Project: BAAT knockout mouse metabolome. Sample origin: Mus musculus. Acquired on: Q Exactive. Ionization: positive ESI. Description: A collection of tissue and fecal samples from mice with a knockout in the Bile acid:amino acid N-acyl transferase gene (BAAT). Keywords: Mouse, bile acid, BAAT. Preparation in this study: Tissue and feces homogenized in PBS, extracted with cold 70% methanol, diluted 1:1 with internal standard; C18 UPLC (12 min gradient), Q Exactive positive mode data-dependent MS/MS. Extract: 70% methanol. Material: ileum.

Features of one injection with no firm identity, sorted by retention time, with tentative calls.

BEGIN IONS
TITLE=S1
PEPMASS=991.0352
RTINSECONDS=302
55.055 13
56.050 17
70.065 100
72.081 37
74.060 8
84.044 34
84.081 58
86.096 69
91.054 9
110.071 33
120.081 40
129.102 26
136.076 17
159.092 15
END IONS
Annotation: Low-mass fragments fit 159.092 C10H11N2+, 136.076 C8H10NO+, 129.102 C6H13N2O+, 120.081 C8H10N+, 110.071 C5H8N3+, 91.054 C7H7+, 86.096 C5H12N+, 84.081 C5H10N+, 84.044 C4H6NO+, 74.060 C3H8NO+, 72.081 C4H10N+, 70.065 C4H8N+, 56.050 C3H6N+, 55.055 C4H7+. Commonly read as 136.076 (tyrosine immonium), 120.081 (phenylalanine immonium), 110.071 (histidine immonium), though other structures fit. Formula: undetermined. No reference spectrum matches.

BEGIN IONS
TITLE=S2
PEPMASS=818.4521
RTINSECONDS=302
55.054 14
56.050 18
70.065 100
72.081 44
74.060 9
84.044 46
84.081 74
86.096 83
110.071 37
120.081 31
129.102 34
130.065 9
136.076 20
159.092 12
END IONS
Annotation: Low-mass fragments fit 159.092 C10H11N2+, 136.076 C8H10NO+, 130.065 C9H8N+, 129.102 C6H13N2O+, 120.081 C8H10N+, 110.071 C5H8N3+, 86.096 C5H12N+, 84.081 C5H10N+, 84.044 C4H6NO+, 74.060 C3H8NO+, 72.081 C4H10N+, 70.065 C4H8N+, 56.050 C3H6N+, 55.054 C4H7+. Commonly read as 136.076 (tyrosine immonium), 120.081 (phenylalanine immonium), 110.071 (histidine immonium), though other structures fit. Formula: undetermined. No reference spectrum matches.

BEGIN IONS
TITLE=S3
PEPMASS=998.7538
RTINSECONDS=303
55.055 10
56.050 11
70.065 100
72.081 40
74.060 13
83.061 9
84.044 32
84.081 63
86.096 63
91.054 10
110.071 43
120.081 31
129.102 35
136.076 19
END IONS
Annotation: Low-mass fragments fit 136.076 C8H10NO+, 129.102 C6H13N2O+, 120.081 C8H10N+, 110.071 C5H8N3+, 91.054 C7H7+, 86.096 C5H12N+, 84.081 C5H10N+, 84.044 C4H6NO+, 83.061 C4H7N2+, 74.060 C3H8NO+, 72.081 C4H10N+, 70.065 C4H8N+, 56.050 C3H6N+, 55.055 C4H7+. Commonly read as 136.076 (tyrosine immonium), 120.081 (phenylalanine immonium), 110.071 (histidine immonium), though other structures fit. Formula: undetermined. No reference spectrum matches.

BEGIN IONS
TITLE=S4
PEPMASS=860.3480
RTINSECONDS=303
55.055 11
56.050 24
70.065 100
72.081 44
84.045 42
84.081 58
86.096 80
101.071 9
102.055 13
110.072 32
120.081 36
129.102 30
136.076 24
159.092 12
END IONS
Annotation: Low-mass fragments fit 159.092 C10H11N2+, 136.076 C8H10NO+, 129.102 C6H13N2O+, 120.081 C8H10N+, 110.072 C5H8N3+, 102.055 C4H8NO2+, 101.071 C4H9N2O+, 86.096 C5H12N+, 84.081 C5H10N+, 84.045 C4H6NO+, 72.081 C4H10N+, 70.065 C4H8N+, 56.050 C3H6N+, 55.055 C4H7+. Commonly read as 136.076 (tyrosine immonium), 120.081 (phenylalanine immonium), 110.072 (histidine immonium), though other structures fit. Formula: undetermined. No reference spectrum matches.

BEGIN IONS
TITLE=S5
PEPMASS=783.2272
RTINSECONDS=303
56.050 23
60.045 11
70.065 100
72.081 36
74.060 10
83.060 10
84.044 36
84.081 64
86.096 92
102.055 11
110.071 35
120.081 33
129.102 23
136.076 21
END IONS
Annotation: Low-mass fragments fit 136.076 C8H10NO+, 129.102 C6H13N2O+, 120.081 C8H10N+, 110.071 C5H8N3+, 102.055 C4H8NO2+, 86.096 C5H12N+, 84.081 C5H10N+, 84.044 C4H6NO+, 83.060 C4H7N2+, 74.060 C3H8NO+, 72.081 C4H10N+, 70.065 C4H8N+, 60.045 C2H6NO+, 56.050 C3H6N+. Commonly read as 136.076 (tyrosine immonium), 120.081 (phenylalanine immonium), 110.071 (histidine immonium), though other structures fit. Formula: undetermined. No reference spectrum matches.

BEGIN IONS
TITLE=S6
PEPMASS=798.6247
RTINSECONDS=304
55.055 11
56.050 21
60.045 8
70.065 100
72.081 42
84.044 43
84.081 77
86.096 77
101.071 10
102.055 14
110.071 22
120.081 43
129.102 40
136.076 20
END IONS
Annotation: Low-mass fragments fit 136.076 C8H10NO+, 129.102 C6H13N2O+, 120.081 C8H10N+, 110.071 C5H8N3+, 102.055 C4H8NO2+, 101.071 C4H9N2O+, 86.096 C5H12N+, 84.081 C5H10N+, 84.044 C4H6NO+, 72.081 C4H10N+, 70.065 C4H8N+, 60.045 C2H6NO+, 56.050 C3H6N+, 55.055 C4H7+. Commonly read as 136.076 (tyrosine immonium), 120.081 (phenylalanine immonium), 110.071 (histidine immonium), though other structures fit. Formula: undetermined. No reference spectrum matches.

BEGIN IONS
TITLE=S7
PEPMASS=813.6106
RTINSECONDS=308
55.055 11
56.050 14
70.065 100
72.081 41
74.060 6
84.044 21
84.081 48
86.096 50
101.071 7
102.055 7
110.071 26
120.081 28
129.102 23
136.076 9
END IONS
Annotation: Low-mass fragments fit 136.076 C8H10NO+, 129.102 C6H13N2O+, 120.081 C8H10N+, 110.071 C5H8N3+, 102.055 C4H8NO2+, 101.071 C4H9N2O+, 86.096 C5H12N+, 84.081 C5H10N+, 84.044 C4H6NO+, 74.060 C3H8NO+, 72.081 C4H10N+, 70.065 C4H8N+, 56.050 C3H6N+, 55.055 C4H7+. Commonly read as 120.081 (phenylalanine immonium), 110.071 (histidine immonium), 86.096 (leucine or isoleucine immonium), though other structures fit. Formula: undetermined. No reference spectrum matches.

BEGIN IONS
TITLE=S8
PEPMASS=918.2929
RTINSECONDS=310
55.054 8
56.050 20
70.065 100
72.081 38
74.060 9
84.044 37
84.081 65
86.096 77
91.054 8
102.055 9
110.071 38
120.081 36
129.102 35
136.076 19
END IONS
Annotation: Low-mass fragments fit 136.076 C8H10NO+, 129.102 C6H13N2O+, 120.081 C8H10N+, 110.071 C5H8N3+, 102.055 C4H8NO2+, 91.054 C7H7+, 86.096 C5H12N+, 84.081 C5H10N+, 84.044 C4H6NO+, 74.060 C3H8NO+, 72.081 C4H10N+, 70.065 C4H8N+, 56.050 C3H6N+, 55.054 C4H7+. Commonly read as 136.076 (tyrosine immonium), 120.081 (phenylalanine immonium), 110.071 (histidine immonium), though other structures fit. Formula: undetermined. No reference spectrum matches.

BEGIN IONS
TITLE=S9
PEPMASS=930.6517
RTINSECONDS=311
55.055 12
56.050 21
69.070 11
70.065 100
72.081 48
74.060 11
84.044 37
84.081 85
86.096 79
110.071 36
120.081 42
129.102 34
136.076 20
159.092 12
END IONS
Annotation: Low-mass fragments fit 159.092 C10H11N2+, 136.076 C8H10NO+, 129.102 C6H13N2O+, 120.081 C8H10N+, 110.071 C5H8N3+, 86.096 C5H12N+, 84.081 C5H10N+, 84.044 C4H6NO+, 74.060 C3H8NO+, 72.081 C4H10N+, 70.065 C4H8N+, 69.070 C5H9+, 56.050 C3H6N+, 55.055 C4H7+. Commonly read as 136.076 (tyrosine immonium), 120.081 (phenylalanine immonium), 110.071 (histidine immonium), though other structures fit. Formula: undetermined. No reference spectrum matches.

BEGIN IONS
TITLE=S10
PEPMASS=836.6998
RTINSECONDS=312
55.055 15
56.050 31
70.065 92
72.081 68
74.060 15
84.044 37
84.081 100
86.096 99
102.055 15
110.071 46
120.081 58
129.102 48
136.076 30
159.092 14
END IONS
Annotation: Low-mass fragments fit 159.092 C10H11N2+, 136.076 C8H10NO+, 129.102 C6H13N2O+, 120.081 C8H10N+, 110.071 C5H8N3+, 102.055 C4H8NO2+, 86.096 C5H12N+, 84.081 C5H10N+, 84.044 C4H6NO+, 74.060 C3H8NO+, 72.081 C4H10N+, 70.065 C4H8N+, 56.050 C3H6N+, 55.055 C4H7+. Commonly read as 136.076 (tyrosine immonium), 120.081 (phenylalanine immonium), 110.071 (histidine immonium), though other structures fit. Formula: undetermined. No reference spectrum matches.

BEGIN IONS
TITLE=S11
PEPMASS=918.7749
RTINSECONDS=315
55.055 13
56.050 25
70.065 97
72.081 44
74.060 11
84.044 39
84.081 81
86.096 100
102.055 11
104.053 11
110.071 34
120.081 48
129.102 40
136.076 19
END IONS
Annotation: Low-mass fragments fit 136.076 C8H10NO+, 129.102 C6H13N2O+, 120.081 C8H10N+, 110.071 C5H8N3+, 102.055 C4H8NO2+, 86.096 C5H12N+, 84.081 C5H10N+, 84.044 C4H6NO+, 74.060 C3H8NO+, 72.081 C4H10N+, 70.065 C4H8N+, 56.050 C3H6N+, 55.055 C4H7+. Commonly read as 136.076 (tyrosine immonium), 120.081 (phenylalanine immonium), 110.071 (histidine immonium), though other structures fit. Formula: undetermined. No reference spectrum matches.

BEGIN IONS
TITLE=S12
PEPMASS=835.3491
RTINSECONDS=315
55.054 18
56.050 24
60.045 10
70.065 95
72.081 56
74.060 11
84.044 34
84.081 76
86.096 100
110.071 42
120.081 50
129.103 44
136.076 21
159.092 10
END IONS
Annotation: Low-mass fragments fit 159.092 C10H11N2+, 136.076 C8H10NO+, 129.103 C6H13N2O+, 120.081 C8H10N+, 110.071 C5H8N3+, 86.096 C5H12N+, 84.081 C5H10N+, 84.044 C4H6NO+, 74.060 C3H8NO+, 72.081 C4H10N+, 70.065 C4H8N+, 60.045 C2H6NO+, 56.050 C3H6N+, 55.054 C4H7+. Commonly read as 136.076 (tyrosine immonium), 120.081 (phenylalanine immonium), 110.071 (histidine immonium), though other structures fit. Formula: undetermined. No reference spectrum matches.

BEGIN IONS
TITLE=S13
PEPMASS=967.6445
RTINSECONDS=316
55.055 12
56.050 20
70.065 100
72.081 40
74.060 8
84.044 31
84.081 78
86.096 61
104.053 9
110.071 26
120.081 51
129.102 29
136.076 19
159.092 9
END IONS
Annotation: Low-mass fragments fit 159.092 C10H11N2+, 136.076 C8H10NO+, 129.102 C6H13N2O+, 120.081 C8H10N+, 110.071 C5H8N3+, 86.096 C5H12N+, 84.081 C5H10N+, 84.044 C4H6NO+, 74.060 C3H8NO+, 72.081 C4H10N+, 70.065 C4H8N+, 56.050 C3H6N+, 55.055 C4H7+. Commonly read as 136.076 (tyrosine immonium), 120.081 (phenylalanine immonium), 110.071 (histidine immonium), though other structures fit. Formula: undetermined. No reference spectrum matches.

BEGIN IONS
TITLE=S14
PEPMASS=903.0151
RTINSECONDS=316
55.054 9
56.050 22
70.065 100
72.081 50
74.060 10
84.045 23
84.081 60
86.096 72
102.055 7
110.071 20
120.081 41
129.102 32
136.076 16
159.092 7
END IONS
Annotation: Low-mass fragments fit 159.092 C10H11N2+, 136.076 C8H10NO+, 129.102 C6H13N2O+, 120.081 C8H10N+, 110.071 C5H8N3+, 102.055 C4H8NO2+, 86.096 C5H12N+, 84.081 C5H10N+, 84.045 C4H6NO+, 74.060 C3H8NO+, 72.081 C4H10N+, 70.065 C4H8N+, 56.050 C3H6N+, 55.054 C4H7+. Commonly read as 136.076 (tyrosine immonium), 120.081 (phenylalanine immonium), 110.071 (histidine immonium), though other structures fit. Formula: undetermined. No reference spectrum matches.

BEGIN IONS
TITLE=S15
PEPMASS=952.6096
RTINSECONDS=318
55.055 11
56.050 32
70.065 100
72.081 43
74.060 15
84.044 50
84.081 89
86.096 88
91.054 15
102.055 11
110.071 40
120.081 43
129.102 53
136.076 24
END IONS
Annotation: Low-mass fragments fit 136.076 C8H10NO+, 129.102 C6H13N2O+, 120.081 C8H10N+, 110.071 C5H8N3+, 102.055 C4H8NO2+, 91.054 C7H7+, 86.096 C5H12N+, 84.081 C5H10N+, 84.044 C4H6NO+, 74.060 C3H8NO+, 72.081 C4H10N+, 70.065 C4H8N+, 56.050 C3H6N+, 55.055 C4H7+. Commonly read as 136.076 (tyrosine immonium), 120.081 (phenylalanine immonium), 110.071 (histidine immonium), though other structures fit. Formula: undetermined. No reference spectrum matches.

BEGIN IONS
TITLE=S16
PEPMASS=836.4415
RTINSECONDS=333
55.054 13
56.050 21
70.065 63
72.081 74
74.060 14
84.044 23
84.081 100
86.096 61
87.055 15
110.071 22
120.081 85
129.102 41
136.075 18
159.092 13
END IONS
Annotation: Low-mass fragments fit 159.092 C10H11N2+, 136.075 C8H10NO+, 129.102 C6H13N2O+, 120.081 C8H10N+, 110.071 C5H8N3+, 87.055 C3H7N2O+, 86.096 C5H12N+, 84.081 C5H10N+, 84.044 C4H6NO+, 74.060 C3H8NO+, 72.081 C4H10N+, 70.065 C4H8N+, 56.050 C3H6N+, 55.054 C4H7+. Commonly read as 136.075 (tyrosine immonium), 120.081 (phenylalanine immonium), 110.071 (histidine immonium), though other structures fit. Formula: undetermined. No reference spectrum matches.

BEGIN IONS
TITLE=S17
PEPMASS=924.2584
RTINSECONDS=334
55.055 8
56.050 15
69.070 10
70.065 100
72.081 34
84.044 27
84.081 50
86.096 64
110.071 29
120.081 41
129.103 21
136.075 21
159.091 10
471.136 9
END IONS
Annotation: Low-mass fragments fit 159.091 C10H11N2+, 136.075 C8H10NO+, 129.103 C6H13N2O+, 120.081 C8H10N+, 110.071 C5H8N3+, 86.096 C5H12N+, 84.081 C5H10N+, 84.044 C4H6NO+, 72.081 C4H10N+, 70.065 C4H8N+, 69.070 C5H9+, 56.050 C3H6N+, 55.055 C4H7+. Commonly read as 136.075 (tyrosine immonium), 120.081 (phenylalanine immonium), 110.071 (histidine immonium), though other structures fit. Formula: undetermined. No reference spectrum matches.

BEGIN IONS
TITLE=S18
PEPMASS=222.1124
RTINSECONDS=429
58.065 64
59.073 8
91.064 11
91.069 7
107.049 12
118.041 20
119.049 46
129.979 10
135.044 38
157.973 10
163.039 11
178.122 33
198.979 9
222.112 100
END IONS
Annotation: The ion is C12H16NO3+. A better scan would help confirm this. (p = 0.98).
Peaks: 222.112 precursor; 163.039 C9H7O3+ loss of C3H9N; 135.044 C8H7O2+ loss of C4H9NO; 119.049 C8H7O+; 118.041 C8H6O+•; 107.049 C7H7O+; 58.065 C3H8N+

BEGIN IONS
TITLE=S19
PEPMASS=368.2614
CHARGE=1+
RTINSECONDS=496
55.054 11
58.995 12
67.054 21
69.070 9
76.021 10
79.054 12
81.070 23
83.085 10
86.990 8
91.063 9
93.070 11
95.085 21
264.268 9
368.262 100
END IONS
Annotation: C21H38NO2S+; most likely C21H37NO2S as [M+H]+. No structure assigned. Likely class: Carboxylic acids and derivatives. (p = 0.78).
Possible structures for C21H37NO2S [M+H]+ (probability): CCCCCC=CCC=CCCCCCCCC1NC(C(=O)O)CS1 (in silico): 0.22; not listed: 0.78
Peaks: 368.262 precursor; 264.268 C18H34N+; 95.085 C7H11+; 93.070 C7H9+; 86.990 C3H3OS+; 83.085 C6H11+; 81.070 C6H9+; 79.054 C6H7+; 76.021 C2H6NS+; 69.070 C5H9+; 67.054 C5H7+; 58.995 C2H3S+; 55.054 C4H7+
